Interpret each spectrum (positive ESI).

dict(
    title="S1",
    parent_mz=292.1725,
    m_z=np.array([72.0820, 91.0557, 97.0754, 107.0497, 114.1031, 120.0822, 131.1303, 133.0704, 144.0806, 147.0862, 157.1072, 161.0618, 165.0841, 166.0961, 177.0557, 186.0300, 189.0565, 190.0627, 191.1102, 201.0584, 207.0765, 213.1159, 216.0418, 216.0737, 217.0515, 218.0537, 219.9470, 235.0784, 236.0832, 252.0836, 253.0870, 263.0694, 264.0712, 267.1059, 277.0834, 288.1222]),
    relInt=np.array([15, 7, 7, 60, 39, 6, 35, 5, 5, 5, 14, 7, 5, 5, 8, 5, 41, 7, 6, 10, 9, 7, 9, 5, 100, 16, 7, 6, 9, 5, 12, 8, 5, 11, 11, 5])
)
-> Low-mass fragments fit 131.1303 C5H15N4+, 120.0822 C8H10N+, 91.0557 C7H7+, 72.0820 C4H10N+. No formula scored well. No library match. tR 184 s.

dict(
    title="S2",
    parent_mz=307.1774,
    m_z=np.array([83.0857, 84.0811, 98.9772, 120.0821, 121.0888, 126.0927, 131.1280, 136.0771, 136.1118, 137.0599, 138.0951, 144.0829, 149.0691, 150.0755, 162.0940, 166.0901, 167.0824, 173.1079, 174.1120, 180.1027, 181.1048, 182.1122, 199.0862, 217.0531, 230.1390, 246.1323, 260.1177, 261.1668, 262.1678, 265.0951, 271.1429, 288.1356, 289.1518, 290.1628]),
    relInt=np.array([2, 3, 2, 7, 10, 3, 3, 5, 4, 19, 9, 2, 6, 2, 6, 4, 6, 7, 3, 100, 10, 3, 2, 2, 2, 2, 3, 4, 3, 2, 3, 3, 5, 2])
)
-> Low-mass fragments fit 173.1079 C11H13N2+, 120.0821 C8H10N+. Formula candidates: C15H23N4O3+ (score 0.19, explains 59%). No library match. tR 188 s.

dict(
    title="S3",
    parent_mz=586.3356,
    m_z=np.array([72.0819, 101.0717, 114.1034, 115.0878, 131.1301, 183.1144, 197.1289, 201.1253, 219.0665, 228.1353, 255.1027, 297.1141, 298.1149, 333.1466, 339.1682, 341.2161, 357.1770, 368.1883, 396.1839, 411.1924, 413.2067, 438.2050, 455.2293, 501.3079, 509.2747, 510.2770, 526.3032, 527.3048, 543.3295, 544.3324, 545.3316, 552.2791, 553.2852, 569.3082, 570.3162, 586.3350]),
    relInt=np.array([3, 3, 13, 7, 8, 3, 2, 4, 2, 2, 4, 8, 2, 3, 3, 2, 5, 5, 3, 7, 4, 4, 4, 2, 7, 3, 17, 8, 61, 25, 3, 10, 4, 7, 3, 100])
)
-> Mass differences fit HNCO to 543.3295. Low-mass fragments fit 131.1301 C5H15N4+, 115.0878 C5H11N2O+, 72.0819 C4H10N+. No formula scored well. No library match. tR 188 s.

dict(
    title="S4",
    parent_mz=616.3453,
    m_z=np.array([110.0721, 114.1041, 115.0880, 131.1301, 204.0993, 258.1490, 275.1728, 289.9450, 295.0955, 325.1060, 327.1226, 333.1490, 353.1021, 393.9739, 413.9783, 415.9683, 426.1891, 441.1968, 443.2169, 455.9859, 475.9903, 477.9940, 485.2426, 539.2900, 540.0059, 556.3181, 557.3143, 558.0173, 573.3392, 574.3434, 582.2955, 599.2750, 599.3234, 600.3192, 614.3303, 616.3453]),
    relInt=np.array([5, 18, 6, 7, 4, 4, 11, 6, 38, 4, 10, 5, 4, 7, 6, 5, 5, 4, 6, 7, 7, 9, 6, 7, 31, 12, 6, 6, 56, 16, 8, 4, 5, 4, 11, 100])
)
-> Mass differences fit HNCO to 573.3392. Low-mass fragments fit 131.1301 C5H15N4+, 115.0880 C5H11N2O+. No formula scored well. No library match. tR 193 s.

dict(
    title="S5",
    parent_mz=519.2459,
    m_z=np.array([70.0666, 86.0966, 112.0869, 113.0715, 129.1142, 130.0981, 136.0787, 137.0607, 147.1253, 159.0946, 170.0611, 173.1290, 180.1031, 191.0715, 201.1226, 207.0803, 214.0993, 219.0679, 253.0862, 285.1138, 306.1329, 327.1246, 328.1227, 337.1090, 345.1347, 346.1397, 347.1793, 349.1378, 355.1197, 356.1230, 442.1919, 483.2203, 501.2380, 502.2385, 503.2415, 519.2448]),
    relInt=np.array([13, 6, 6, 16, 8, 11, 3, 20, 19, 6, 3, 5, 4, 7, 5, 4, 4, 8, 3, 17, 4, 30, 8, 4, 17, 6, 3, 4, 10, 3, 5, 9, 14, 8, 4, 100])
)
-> Mass differences fit H2O to 501.2380. Low-mass fragments fit 147.1253 C5H15N4O+, 113.0715 C5H9N2O+, 112.0869 C5H10N3+, 86.0966 C5H12N+, 70.0666 C4H8N+. No formula scored well. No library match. tR 198 s.

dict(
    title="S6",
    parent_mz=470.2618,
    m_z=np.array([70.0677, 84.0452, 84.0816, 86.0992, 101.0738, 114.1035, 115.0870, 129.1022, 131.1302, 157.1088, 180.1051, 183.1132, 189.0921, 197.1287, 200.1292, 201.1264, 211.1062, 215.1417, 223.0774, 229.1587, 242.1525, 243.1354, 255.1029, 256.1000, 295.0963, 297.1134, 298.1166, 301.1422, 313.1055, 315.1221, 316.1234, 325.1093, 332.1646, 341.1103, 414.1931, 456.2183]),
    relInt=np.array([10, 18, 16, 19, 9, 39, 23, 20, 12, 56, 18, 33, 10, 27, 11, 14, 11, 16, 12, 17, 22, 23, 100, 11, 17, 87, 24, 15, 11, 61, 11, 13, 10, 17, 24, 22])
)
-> Likely formula C21H35N5O7 ([M+H]+, ion C21H36N5O7+). A better scan would help confirm this. Confidence 0.79. tR 199 s.
Candidates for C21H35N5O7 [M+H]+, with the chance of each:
CC(C)CC(NC(=O)C(CCC(N)=O)NC(=O)C(NC(=O)C1CCC(=O)N1)C(C)C)C(=O)O (in silico) (6%)
CCC(C)C(NC(=O)C(CCC(N)=O)NC(=O)C(NC(=O)C1CCC(=O)N1)C(C)C)C(=O)O (in silico) (6%)
something else (88%)
Assigned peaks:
m/z 341.1103 C13H17N4O7+
m/z 315.1221 C13H19N2O7+
m/z 313.1055 C13H17N2O7+
m/z 301.1422 C13H21N2O6+
m/z 297.1134 C18H17O4+
m/z 256.1000 C15H14NO3+
m/z 255.1029 C16H15O3+
m/z 243.1354 C11H19N2O4+
m/z 242.1525 C11H20N3O3+
m/z 223.0774 C15H11O2+
m/z 215.1417 C10H19N2O3+
m/z 201.1264 C12H15N3+•
m/z 200.1292 C10H18NO3+
m/z 197.1287 C10H17N2O2+
m/z 189.0921 C12H13O2+
m/z 183.1132 C9H15N2O2+
m/z 157.1088 C6H13N4O+
m/z 131.1302 C5H15N4+
m/z 129.1022 C6H13N2O+
m/z 115.0870 C5H11N2O+
m/z 114.1035 C5H12N3+
m/z 84.0816 C5H10N+
m/z 84.0452 C4H6NO+

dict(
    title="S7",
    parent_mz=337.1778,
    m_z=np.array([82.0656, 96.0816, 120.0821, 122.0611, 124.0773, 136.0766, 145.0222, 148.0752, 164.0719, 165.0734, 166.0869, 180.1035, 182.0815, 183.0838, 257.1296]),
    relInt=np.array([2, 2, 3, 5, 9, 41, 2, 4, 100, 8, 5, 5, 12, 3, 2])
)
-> Best ion formula, uncertain: C17H25N2O5+. Confidence 0.54. tR 207 s.
Assigned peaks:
m/z 182.0815 C9H12NO3+
m/z 180.1035 C10H14NO2+
m/z 166.0869 C9H12NO2+
m/z 164.0719 C9H10NO2+
m/z 136.0766 C8H10NO+
m/z 124.0773 C7H10NO+
m/z 122.0611 C7H8NO+

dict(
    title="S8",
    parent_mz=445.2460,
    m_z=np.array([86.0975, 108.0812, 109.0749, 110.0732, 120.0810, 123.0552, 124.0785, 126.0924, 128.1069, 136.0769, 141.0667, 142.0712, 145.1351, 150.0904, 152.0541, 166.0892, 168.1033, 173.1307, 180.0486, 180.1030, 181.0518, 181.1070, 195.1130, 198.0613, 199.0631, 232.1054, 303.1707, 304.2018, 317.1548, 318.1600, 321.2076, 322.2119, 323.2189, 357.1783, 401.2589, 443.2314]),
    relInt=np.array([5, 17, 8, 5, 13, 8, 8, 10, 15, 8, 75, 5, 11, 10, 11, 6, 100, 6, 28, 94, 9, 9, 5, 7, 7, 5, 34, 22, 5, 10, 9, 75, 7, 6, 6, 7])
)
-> Low-mass fragments fit 145.1351 C7H17N2O+, 141.0667 C6H9N2O2+, 136.0769 C8H10NO+, 126.0924 C7H12NO+, 120.0810 C8H10N+, 108.0812 C7H10N+. No formula scored well. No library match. tR 214 s.

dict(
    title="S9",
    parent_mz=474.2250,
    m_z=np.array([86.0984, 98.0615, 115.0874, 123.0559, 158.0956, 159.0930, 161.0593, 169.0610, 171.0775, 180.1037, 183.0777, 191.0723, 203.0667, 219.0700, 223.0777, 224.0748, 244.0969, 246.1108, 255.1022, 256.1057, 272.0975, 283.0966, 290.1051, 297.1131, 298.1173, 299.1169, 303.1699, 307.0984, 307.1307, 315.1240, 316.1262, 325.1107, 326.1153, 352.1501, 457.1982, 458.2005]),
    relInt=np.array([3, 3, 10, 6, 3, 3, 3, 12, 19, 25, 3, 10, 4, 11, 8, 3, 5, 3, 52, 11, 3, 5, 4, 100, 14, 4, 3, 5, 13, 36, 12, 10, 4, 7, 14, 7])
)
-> Best ion formula, uncertain: C24H32N3O7+. Confidence 0.81. tR 214 s.
Assigned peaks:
m/z 457.1982 C24H29N2O7+ loss of NH3
m/z 325.1107 C19H17O5+
m/z 315.1240 C18H19O5+
m/z 307.1307 C15H19N2O5+
m/z 297.1131 C18H17O4+
m/z 290.1051 C15H16NO5+
m/z 255.1022 C16H15O3+
m/z 244.0969 C14H14NO3+
m/z 223.0777 C15H11O2+
m/z 219.0700 C15H9NO+•
m/z 191.0723 C11H11O3+
m/z 180.1037 C10H14NO2+
m/z 171.0775 C7H11N2O3+
m/z 169.0610 C7H9N2O3+
m/z 123.0559 C6H7N2O+
m/z 115.0874 C5H11N2O+

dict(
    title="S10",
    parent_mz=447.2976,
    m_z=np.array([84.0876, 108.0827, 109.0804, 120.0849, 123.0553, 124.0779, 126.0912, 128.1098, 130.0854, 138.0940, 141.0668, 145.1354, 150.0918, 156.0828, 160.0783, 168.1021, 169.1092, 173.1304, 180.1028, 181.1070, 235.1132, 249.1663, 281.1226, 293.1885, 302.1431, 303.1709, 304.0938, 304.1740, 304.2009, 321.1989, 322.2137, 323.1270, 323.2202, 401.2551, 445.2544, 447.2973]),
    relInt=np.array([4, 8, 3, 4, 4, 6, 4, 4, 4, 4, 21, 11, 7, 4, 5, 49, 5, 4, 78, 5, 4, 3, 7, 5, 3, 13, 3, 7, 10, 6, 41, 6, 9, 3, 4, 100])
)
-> Best ion formula, uncertain: C24H39N4O4+. A better scan would help confirm this. Confidence 0.76. tR 215 s.
Assigned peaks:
m/z 447.2973 precursor
m/z 401.2551 C22H33N4O3+ loss of C2H6O
m/z 323.2202 C17H29N3O3+•
m/z 322.2137 C17H28N3O3+
m/z 321.1989 C21H25N2O+
m/z 303.1709 C17H23N2O3+
m/z 293.1885 C16H25N2O3+
m/z 235.1132 C17H15O+
m/z 180.1028 C10H14NO2+
m/z 173.1304 C8H17N2O2+
m/z 169.1092 C7H13N4O+
m/z 168.1021 C9H14NO2+
m/z 156.0828 C11H10N+
m/z 150.0918 C9H12NO+
m/z 145.1354 C7H17N2O+
m/z 141.0668 C6H9N2O2+
m/z 126.0912 C7H12NO+
m/z 123.0553 C6H7N2O+

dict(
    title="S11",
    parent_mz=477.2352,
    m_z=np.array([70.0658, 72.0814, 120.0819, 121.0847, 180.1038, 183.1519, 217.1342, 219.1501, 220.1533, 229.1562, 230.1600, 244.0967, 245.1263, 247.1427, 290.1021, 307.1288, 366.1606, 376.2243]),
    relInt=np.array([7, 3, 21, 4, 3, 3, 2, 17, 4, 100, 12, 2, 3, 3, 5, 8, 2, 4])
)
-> Low-mass fragments fit 120.0819 C8H10N+, 70.0658 C4H8N+. No formula scored well. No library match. tR 217 s.

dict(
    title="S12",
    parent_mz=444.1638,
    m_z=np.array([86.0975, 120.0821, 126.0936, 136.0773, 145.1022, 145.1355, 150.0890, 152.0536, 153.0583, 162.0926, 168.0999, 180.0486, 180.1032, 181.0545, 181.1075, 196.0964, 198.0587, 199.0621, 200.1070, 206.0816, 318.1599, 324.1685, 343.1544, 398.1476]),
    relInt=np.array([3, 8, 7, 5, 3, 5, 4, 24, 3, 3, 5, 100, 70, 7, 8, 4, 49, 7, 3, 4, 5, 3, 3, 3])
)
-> Low-mass fragments fit 145.1355 C7H17N2O+, 136.0773 C8H10NO+, 120.0821 C8H10N+. Formula candidates: C19H22N7O6+ (score 0.16, explains 89%). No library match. tR 222 s.

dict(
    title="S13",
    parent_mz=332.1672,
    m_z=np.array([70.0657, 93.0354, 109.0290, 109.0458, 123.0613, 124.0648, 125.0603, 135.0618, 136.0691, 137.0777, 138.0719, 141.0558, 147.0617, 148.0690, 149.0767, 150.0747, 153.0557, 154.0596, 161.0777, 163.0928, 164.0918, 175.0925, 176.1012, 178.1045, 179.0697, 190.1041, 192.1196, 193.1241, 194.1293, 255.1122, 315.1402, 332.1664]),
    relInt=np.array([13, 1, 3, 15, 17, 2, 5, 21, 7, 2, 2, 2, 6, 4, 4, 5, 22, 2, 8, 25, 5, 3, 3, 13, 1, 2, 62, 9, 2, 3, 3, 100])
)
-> [M+H]+ of C19H22FNO3; best candidate, uncertain: COc1cc(OCC2CNCCC2c2ccc(F)cc2)ccc1O. Likely class: Piperidines. Confidence 0.61. tR 224 s.
Candidates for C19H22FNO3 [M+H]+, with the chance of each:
COc1cc(OCC2CNCCC2c2ccc(F)cc2)ccc1O (61%)
COc1ccc(OCC2CNCCC2c2ccc(F)cc2)cc1O (13%)
something else (26%)
Assigned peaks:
m/z 332.1664 precursor
m/z 315.1402 C19H20FO3+ loss of NH3
m/z 192.1196 C12H15FN+
m/z 178.1045 C11H13FN+
m/z 175.0925 C12H12F+
m/z 163.0928 C11H12F+
m/z 161.0777 C11H10F+
m/z 153.0557 C8H9O3+
m/z 149.0767 C10H10F+
m/z 147.0617 C10H8F+
m/z 136.0691 C9H9F+•
m/z 135.0618 C9H8F+
m/z 125.0603 C7H9O2+
m/z 123.0613 C8H8F+
m/z 109.0458 C7H6F+
m/z 109.0290 C6H5O2+
m/z 70.0657 C4H8N+

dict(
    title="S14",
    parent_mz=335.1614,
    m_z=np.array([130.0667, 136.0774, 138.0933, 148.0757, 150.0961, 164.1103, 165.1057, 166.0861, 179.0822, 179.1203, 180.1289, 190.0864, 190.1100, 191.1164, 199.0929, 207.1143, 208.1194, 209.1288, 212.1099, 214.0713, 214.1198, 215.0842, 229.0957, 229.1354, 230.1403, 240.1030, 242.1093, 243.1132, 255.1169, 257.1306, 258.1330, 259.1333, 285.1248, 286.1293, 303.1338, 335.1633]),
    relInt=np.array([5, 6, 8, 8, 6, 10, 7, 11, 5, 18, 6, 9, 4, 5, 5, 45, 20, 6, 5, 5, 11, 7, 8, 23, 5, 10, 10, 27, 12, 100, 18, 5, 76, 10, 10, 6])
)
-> Likely calcium adduct ion: CaC11H27N4O5+. Confidence 0.56. tR 231 s.

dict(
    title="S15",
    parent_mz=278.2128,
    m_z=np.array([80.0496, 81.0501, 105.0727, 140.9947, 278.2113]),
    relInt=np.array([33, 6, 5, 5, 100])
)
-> Likely formula C17H27NO2 ([M+H]+, ion C17H28NO2+). Confidence 0.78. tR 238 s.
Candidates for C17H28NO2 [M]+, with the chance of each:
1-pyridin-1-ium-1-ylethyl decanoate, CCCCCCCCCC(=O)OC(C)[n+]1ccccc1 (11%)
2-(pyridin-1-ium-1-ylmethyl)undecanoic acid, CCCCCCCCCC(C[n+]1ccccc1)C(=O)O (5%)
2-pyridin-1-ium-1-yldodecanoic acid, CCCCCCCCCCC(C(=O)O)[n+]1ccccc1 (3%)
something else (81%)
Assigned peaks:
m/z 278.2113 precursor
m/z 80.0496 C5H6N+

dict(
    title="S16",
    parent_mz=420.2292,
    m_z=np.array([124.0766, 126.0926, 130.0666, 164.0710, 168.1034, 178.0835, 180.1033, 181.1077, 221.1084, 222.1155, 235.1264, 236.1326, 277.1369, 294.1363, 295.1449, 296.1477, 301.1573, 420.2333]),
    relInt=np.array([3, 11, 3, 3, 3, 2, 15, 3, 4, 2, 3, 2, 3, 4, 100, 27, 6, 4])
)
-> Best ion formula, uncertain: C25H30N3O3+. Confidence 0.61. tR 242 s.
Assigned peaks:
m/z 420.2333 precursor
m/z 301.1573 C17H21N2O3+
m/z 295.1449 C18H19N2O2+
m/z 180.1033 C10H14NO2+
m/z 126.0926 C7H12NO+

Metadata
Organism or sample type: Homo sapiens
MS platform: maXis
Preparation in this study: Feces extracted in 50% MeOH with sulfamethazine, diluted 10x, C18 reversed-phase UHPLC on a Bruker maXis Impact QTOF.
Sample: extract: 50% methanol; method: C18 RP-UHPLC, Bruker maXis Impact; material: feces; treatment: no buffer; clinical group: HIV infection with opioid and methamphetamine addiction
Study: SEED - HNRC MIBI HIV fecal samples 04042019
Keywords: CMI, SEED, HIV, fecal, Human
